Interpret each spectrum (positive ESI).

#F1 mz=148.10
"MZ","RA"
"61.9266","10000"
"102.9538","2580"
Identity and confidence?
Reads as inorganic or metal-containing ion. A better scan would help confirm this. Estimated probability 0.78. Retention time: 14.5 min.

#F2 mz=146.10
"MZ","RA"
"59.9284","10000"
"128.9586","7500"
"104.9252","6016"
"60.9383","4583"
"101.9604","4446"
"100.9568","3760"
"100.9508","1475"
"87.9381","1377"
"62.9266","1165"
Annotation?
Reads as inorganic or metal-containing ion. Estimated probability 0.80. Retention time: 14.5 min.

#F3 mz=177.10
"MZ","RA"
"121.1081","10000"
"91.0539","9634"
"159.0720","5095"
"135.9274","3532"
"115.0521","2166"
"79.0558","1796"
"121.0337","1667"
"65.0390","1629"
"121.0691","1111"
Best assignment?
Formula: undetermined. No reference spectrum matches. Retention time: 14.5 min.

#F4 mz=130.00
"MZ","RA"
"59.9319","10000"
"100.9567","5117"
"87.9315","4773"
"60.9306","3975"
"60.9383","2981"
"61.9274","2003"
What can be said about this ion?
Reads as inorganic or metal-containing ion. Estimated probability 0.80. Retention time: 14.5 min.

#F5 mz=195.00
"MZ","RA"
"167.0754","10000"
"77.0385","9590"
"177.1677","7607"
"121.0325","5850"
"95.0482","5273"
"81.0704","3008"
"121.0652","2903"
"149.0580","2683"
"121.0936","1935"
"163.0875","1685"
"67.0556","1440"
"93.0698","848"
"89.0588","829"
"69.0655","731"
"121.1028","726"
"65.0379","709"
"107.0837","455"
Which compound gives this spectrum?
Formula: undetermined. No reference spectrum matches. Retention time: 14.5 min.

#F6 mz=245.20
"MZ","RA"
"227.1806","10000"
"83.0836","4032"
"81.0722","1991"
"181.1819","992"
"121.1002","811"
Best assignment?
Reads as inorganic or metal-containing ion. A better scan would help confirm this. Estimated probability 0.78. Retention time: 14.5 min.

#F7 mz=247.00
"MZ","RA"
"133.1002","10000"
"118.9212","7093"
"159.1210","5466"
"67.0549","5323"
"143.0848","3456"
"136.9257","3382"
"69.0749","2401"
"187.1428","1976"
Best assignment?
Reads as inorganic or metal-containing ion. A better scan would help confirm this. Estimated probability 0.78. Retention time: 14.5 min.

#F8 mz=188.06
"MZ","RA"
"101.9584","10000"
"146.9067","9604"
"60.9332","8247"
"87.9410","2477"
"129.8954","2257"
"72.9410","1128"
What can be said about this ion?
Reads as inorganic or metal-containing ion. A better scan would help confirm this. Estimated probability 0.78. Retention time: 14.5 min.

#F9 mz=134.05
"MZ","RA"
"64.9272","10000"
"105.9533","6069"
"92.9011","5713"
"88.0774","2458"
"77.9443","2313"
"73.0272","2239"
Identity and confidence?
Reads as inorganic or metal-containing ion. Estimated probability 0.80. Retention time: 14.5 min.

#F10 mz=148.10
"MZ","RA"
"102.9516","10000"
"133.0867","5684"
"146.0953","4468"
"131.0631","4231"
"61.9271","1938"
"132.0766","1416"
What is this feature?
Reads as inorganic or metal-containing ion. A better scan would help confirm this. Estimated probability 0.78. Retention time: 14.5 min.

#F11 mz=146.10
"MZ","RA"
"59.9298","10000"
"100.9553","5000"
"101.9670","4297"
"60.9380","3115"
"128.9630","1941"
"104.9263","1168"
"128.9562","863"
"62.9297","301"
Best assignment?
Reads as inorganic or metal-containing ion. Estimated probability 0.80. Retention time: 14.5 min.

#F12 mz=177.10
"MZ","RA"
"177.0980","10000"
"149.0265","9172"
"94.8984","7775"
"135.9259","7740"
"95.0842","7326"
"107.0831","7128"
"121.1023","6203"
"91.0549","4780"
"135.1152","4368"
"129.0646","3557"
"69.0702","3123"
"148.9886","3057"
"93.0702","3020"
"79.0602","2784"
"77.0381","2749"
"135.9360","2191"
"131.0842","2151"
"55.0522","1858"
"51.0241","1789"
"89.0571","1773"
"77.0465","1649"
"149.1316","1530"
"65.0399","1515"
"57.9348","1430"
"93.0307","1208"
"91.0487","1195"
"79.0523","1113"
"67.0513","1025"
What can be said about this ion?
Formula: undetermined. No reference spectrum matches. Retention time: 14.5 min.

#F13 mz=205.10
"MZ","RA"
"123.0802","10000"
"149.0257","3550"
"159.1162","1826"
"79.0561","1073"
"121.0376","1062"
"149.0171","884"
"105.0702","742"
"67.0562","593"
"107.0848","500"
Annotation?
Formula: undetermined. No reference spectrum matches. Retention time: 14.5 min.

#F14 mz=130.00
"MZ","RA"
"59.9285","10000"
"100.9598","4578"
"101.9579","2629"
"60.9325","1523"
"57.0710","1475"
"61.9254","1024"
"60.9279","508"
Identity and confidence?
Reads as inorganic or metal-containing ion. Estimated probability 0.80. Retention time: 14.5 min.

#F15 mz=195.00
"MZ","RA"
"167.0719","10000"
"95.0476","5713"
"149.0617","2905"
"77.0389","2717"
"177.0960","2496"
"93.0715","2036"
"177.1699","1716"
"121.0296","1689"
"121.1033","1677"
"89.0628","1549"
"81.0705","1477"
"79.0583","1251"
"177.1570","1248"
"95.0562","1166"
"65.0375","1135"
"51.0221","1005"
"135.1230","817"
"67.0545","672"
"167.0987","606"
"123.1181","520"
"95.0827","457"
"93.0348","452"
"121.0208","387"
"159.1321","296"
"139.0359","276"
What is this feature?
Formula: undetermined. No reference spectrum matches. Retention time: 14.5 min.

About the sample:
Sample origin: Mus musculus
MS platform: ABI Sciex 5600 TripleTOF
Genotype: wild type
Treatment: PCB126
Material: serum
Sample: chromatography: Reversed phase; ACQUITY UPLC BEH C18 (100 x 2.1mm,1.7um)
Study: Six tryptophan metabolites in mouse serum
